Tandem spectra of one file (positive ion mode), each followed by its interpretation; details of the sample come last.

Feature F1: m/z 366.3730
53.9608 4.3
54.9139 4.8
91.9267 10.8
91.9317 5.0
94.0203 4.5
122.8694 5.2
187.2408 5.2
190.8456 4.9
203.8568 5.5
284.2954 95.1 = C18H38NO+
304.3710 5.4
366.3747 100.0 = precursor
Ion formula probably C24H48NO+. tR 9.7 min.
Chance of each structure for C24H47NO [M+H]+: N-cyclohexyloctadecanamide, CCCCCCCCCCCCCCCCCC(=O)NC1CCCCC1 (0.13); none of these (0.87)

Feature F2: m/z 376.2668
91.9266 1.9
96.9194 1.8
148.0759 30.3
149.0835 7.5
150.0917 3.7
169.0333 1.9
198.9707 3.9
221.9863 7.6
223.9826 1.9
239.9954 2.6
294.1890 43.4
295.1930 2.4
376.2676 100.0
Tentative formulas, best first: C23H38NOS+ (51% of fragment height). Small ions: 150.0917 C9H12NO+. tR 9.3 min.

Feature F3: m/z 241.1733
83.0857 18.5 = C6H11+
100.1122 80.5 = C6H14N+
159.0952 5.8 = C7H15N2S+
208.8836 8.4
241.1736 100.0 = precursor
Tentatively N,N'-Dicyclohexylthiourea, S=C(NC1CCCCC1)NC1CCCCC1 (C13H24N2S, [M+H]+). Likely class: Thioureas. tR 9.3 min.
Chance of each structure for C13H24N2S [M+H]+: N,N'-Dicyclohexylthiourea, S=C(NC1CCCCC1)NC1CCCCC1 (0.63); none of these (0.37)

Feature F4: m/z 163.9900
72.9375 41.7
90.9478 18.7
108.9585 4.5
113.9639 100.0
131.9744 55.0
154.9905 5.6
Reads as inorganic or metal-containing ion. tR 9.4 min.

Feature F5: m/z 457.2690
91.9300 45.6
105.0333 32.5 = C7H5O+
134.9819 66.2 = CH5NaO4P+
365.3031 100.0 = C21H42NaO3+
371.9423 32.7
Ion formula probably C22H43NaO6P+. This ion alone may not settle the call. tR 9.2 min.

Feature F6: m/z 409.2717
57.0341 9.4 = C3H5O+
57.0704 7.3 = C4H9+
69.0703 9.4 = C5H9+
71.0859 4.2 = C5H11+
81.0703 4.5 = C6H9+
83.0857 12.6 = C6H11+
85.1015 4.0 = C6H13+
95.0857 5.8 = C7H11+
97.1012 11.6 = C7H13+
111.1169 5.7 = C8H15+
112.9999 73.1 = CH6O4P+
169.0263 100.0 = C4H10O5P+
Likely formula C20H41O6P ([M+H]+, ion C20H42O6P+). tR 9.1 min.
Chance of each structure for C20H41O6P [M+H]+: CCCCCCCCCCCCCCCC1OCC(COP(=O)(O)OC)O1 (in silico) (0.19); none of these (0.81)

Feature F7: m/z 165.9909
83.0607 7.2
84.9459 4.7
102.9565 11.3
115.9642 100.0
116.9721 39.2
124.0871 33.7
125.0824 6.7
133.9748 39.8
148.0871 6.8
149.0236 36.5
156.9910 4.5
Reads as inorganic or metal-containing ion. tR 9.3 min.

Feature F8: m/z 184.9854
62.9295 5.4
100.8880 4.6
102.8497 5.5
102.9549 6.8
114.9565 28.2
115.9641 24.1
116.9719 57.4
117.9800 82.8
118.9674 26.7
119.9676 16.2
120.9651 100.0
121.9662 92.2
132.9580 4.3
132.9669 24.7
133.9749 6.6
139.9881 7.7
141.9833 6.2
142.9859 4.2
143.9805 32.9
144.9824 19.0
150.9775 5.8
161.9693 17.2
Reads as inorganic or metal-containing ion. tR 9.8 min.

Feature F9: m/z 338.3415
55.0547 14.3 = C4H7+
57.0705 31.5 = C4H9+
69.0703 39.0 = C5H9+
71.0858 22.9 = C5H11+
81.0700 20.8 = C6H9+
83.0857 47.4 = C6H11+
85.1015 12.1 = C6H13+
95.0855 23.0 = C7H11+
97.1012 39.5 = C7H13+
100.0757 13.8 = C5H10NO+
109.1014 19.2 = C8H13+
111.0810 10.2 = C7H11O+
111.1169 17.7 = C8H15+
121.1013 11.1 = C9H13+
128.1071 6.2 = C7H14NO+
135.1166 19.4 = C10H15+
149.1326 13.3 = C11H17+
163.1485 16.0 = C12H19+
256.2641 70.3 = C16H34NO+
303.3044 13.3 = C22H39+
321.3149 19.0 = C22H41O+
338.3424 100.0 = precursor
Likely formula C22H43NO ([M+H]+, ion C22H44NO+). tR 9.6 min.

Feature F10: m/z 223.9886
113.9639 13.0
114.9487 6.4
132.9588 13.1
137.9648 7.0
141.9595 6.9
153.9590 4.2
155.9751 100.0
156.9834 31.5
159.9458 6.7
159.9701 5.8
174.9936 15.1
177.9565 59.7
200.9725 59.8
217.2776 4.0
Reads as inorganic or metal-containing ion. tR 9.3 min.

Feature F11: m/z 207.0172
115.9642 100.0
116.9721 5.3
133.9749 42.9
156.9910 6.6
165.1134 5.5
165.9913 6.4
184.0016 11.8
Reads as inorganic or metal-containing ion. This scan alone may not settle the call. tR 9.8 min.

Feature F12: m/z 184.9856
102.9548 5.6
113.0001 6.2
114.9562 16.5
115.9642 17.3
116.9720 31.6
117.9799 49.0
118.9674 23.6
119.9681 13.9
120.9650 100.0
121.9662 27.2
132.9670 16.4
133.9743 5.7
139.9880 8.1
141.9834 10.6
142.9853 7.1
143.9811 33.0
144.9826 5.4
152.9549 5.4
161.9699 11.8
Reads as inorganic or metal-containing ion. tR 9.3 min.

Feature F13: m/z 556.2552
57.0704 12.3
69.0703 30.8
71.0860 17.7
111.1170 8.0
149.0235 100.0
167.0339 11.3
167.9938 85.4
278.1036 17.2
Small ions: 111.1170 C8H15+, 71.0860 C5H11+, 69.0703 C5H9+, 57.0704 C4H9+. tR 9.3 min.

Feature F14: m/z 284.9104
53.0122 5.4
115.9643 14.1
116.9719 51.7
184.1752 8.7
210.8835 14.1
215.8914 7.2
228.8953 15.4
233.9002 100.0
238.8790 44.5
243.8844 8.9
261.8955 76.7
Reads as inorganic or metal-containing ion. tR 9.7 min.

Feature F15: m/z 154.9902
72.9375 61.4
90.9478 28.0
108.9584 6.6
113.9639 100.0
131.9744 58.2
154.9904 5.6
Reads as inorganic or metal-containing ion. tR 9.2 min.

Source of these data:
Sample origin: Mus musculus
MS platform: Q Exactive
Method: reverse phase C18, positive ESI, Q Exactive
Extract: methanol-water (1:1)
Material: caecum
Data set: ABX 3D Mouse Plates 1-16
Tags: 3DMouse
Repository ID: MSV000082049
